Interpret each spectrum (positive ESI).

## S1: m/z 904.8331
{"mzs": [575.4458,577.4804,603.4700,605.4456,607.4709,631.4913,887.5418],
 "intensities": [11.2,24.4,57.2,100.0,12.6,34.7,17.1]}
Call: Ion formula probably C57H110NO6+. Much of the strong signal is not assigned to this ion. RT 1659 s.

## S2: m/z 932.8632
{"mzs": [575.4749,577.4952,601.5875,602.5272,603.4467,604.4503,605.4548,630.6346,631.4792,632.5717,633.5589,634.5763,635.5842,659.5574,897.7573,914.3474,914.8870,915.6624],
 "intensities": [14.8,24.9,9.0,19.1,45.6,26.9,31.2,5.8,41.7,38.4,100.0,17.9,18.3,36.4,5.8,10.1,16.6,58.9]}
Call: Ion formula probably C59H114NO6+. Much of the strong signal is not assigned to this ion. RT 1664 s.

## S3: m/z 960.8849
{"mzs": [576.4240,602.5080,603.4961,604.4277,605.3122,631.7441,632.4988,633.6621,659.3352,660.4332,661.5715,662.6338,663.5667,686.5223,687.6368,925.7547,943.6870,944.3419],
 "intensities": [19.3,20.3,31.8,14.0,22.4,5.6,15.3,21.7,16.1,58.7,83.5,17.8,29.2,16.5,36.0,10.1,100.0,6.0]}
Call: Ion formula probably C61H116NO6+. What was isolated is the M+2 isotope of that ion. RT 1669 s.

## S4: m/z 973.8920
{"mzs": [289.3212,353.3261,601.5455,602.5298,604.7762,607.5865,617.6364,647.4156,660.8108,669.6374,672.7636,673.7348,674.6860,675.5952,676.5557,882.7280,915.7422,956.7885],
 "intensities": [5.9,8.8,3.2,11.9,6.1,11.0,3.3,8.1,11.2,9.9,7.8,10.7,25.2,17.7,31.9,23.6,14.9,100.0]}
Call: Ion formula probably C61H117N2O6+. This ion alone may not settle the call. Much of the strong signal is not assigned to this ion. RT 1674 s.

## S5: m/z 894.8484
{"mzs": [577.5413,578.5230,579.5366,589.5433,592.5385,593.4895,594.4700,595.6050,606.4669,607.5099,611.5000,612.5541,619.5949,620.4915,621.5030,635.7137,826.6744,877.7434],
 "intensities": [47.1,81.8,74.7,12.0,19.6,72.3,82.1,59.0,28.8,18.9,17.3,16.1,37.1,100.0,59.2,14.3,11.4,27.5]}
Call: Ion formula probably C56H112NO6+. Much of the strong signal is not assigned to this ion. RT 1676 s.

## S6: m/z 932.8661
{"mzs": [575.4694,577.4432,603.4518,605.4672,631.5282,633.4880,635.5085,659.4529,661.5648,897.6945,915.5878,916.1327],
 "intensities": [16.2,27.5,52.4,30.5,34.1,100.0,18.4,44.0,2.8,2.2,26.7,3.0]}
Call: Ion formula probably C59H114NO6+. Much of the strong signal is not assigned to this ion. RT 1684 s.

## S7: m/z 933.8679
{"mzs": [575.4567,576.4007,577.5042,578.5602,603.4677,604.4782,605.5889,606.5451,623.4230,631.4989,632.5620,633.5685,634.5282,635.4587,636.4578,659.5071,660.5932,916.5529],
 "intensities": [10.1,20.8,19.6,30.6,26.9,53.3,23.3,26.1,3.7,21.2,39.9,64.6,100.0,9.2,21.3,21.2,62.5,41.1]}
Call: Ion formula probably C59H114NO6+. What was isolated is the M+1 isotope of that ion. RT 1685 s.

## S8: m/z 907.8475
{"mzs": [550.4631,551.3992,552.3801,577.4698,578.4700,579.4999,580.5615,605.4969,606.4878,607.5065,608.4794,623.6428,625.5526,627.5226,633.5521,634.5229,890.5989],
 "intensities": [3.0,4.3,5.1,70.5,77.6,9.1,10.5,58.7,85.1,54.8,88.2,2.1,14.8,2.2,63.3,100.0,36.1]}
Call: Ion formula probably C57H112NO6+. What was isolated is the M+1 isotope of that ion. RT 1689 s.

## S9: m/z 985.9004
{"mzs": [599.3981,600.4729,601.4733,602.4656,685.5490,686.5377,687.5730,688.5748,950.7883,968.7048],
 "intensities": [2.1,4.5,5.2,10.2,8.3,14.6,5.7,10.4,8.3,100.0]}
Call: Ion formula probably C63H118NO6+. What was isolated is the M+1 isotope of that ion. RT 1702 s.

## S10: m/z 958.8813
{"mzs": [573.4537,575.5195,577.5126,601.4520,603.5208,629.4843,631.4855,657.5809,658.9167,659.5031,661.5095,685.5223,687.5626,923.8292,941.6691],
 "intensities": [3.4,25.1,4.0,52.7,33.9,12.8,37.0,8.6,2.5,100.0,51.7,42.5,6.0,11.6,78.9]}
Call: Ion formula probably C61H116NO6+. Much of the strong signal is not assigned to this ion. RT 1704 s.

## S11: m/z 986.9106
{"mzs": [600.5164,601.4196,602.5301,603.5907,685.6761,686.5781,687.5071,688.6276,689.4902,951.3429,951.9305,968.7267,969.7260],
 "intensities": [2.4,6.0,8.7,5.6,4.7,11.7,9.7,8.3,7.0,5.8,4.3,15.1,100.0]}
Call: Ion formula probably C63H120NO6+. Much of the strong signal is not assigned to this ion. RT 1710 s.

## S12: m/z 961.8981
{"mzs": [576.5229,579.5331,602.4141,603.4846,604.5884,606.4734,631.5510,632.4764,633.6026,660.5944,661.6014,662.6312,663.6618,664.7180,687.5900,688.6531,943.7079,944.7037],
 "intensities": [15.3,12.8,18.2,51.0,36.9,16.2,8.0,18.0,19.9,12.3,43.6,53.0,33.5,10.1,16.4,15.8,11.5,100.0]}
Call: Ion formula probably C61H118NO6+. What was isolated is the M+1 isotope of that ion. RT 1715 s.

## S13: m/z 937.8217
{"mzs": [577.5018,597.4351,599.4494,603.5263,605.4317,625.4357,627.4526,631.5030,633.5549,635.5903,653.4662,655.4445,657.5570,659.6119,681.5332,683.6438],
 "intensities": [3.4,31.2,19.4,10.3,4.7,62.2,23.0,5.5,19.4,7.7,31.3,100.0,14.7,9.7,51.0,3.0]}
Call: The ion is C59H110NaO6+. This ion alone may not settle the call. Much of the strong signal is not assigned to this ion. RT 1717 s.

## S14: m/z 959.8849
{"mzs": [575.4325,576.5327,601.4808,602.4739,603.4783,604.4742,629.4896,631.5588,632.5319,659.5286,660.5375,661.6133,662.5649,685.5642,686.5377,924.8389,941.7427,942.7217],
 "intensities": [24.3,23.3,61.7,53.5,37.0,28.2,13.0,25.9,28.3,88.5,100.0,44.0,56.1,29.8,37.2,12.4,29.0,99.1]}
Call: Ion formula probably C61H116NO6+. What was isolated is the M+1 isotope of that ion. RT 1719 s.

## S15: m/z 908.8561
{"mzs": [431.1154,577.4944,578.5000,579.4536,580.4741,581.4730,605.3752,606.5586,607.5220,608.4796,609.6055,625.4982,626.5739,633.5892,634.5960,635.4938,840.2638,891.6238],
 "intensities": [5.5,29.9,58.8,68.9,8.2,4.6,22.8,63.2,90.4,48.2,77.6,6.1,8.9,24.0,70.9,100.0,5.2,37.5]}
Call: Ion formula probably C57H112NO6+. What was isolated is the M+2 isotope of that ion. RT 1732 s.

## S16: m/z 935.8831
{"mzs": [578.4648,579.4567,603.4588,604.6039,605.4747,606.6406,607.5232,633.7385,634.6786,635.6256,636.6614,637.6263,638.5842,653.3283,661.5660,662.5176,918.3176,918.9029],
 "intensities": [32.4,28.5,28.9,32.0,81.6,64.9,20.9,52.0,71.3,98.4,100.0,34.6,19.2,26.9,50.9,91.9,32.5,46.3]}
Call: Ion formula probably C59H116NO6+. What was isolated is the M+1 isotope of that ion. RT 1737 s.

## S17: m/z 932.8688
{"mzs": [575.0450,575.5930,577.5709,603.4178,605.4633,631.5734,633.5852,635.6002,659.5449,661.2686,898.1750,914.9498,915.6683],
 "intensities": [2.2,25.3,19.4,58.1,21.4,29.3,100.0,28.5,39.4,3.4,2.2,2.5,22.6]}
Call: The ion is C59H114NO6+. RT 1749 s.

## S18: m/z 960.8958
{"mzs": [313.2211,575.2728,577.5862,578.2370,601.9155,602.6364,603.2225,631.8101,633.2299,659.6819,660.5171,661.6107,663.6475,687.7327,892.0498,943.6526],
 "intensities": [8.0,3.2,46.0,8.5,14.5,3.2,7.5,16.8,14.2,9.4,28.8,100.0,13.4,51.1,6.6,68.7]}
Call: Likely formula C61H114O6 ([M+NH4]+, ion C61H118NO6+). Estimated probability 0.82. RT 1751 s.
Peak assignments: 687.7327 C48H95O+; 661.6107 C43H81O4+; 577.5862 C39H77O2+

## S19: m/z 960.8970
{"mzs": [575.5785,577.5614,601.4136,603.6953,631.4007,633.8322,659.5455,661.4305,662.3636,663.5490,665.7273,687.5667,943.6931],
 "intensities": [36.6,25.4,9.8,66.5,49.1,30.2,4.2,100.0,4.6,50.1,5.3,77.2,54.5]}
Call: Ion formula probably C61H118NO6+. Much of the strong signal is not assigned to this ion. RT 1754 s.

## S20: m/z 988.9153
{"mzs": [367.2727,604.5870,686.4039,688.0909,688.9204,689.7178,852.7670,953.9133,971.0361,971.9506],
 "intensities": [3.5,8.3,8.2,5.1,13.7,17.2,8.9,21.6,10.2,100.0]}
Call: Ion formula probably C63H120NO6+. What was isolated is the M+2 isotope of that ion. RT 1762 s.

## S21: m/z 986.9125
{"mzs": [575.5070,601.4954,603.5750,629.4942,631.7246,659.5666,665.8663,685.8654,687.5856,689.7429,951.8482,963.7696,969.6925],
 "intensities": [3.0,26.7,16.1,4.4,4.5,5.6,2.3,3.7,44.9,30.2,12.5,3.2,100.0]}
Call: Ion formula probably C63H120NO6+. Much of the strong signal is not assigned to this ion. RT 1776 s.

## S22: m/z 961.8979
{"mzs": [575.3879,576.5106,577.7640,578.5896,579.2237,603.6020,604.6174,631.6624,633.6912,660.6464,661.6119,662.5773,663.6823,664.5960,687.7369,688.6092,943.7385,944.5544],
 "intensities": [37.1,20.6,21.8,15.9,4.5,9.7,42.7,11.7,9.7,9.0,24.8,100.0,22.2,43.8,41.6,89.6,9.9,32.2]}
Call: Ion formula probably C61H118NO6+. What was isolated is the M+1 isotope of that ion. Estimated probability 0.61. RT 1780 s.

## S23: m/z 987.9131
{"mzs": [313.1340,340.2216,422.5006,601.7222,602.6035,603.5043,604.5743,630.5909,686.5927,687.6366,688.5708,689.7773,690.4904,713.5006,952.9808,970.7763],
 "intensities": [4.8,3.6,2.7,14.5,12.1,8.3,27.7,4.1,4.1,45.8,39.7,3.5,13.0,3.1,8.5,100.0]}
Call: Ion formula probably C63H120NO6+. What was isolated is the M+1 isotope of that ion. RT 1785 s.

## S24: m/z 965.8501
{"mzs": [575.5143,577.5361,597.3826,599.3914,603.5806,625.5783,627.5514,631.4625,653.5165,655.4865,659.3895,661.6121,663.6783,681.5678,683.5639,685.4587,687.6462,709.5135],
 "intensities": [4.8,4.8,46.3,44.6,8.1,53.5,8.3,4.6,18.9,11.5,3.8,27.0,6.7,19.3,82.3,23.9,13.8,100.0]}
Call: Ion formula probably C61H114NaO6+. This ion alone may not settle the call. Much of the strong signal is not assigned to this ion. RT 1792 s.

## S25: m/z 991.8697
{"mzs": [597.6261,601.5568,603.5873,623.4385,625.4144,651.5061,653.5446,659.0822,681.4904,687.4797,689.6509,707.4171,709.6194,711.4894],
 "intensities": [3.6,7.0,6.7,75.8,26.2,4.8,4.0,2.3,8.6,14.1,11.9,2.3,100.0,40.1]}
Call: Ion formula probably C65H115O6+. Much of the strong signal is not assigned to this ion. RT 1812 s.

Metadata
Source: Mus musculus
Acquired on: LTQ-FT Thermo Scientific
Genotype: wild type
Method: TG positive mode LC-MS, LTQ ion trap
Material: hepatocyte lipid droplets
Treatment: fasted, normal chow diet
Project: MetaboLights MTBLS26 - GNPS Lipidomic analysis of lipid droplets from murine hepatocytes reveals distinct signatures for nutritional stress.
Repository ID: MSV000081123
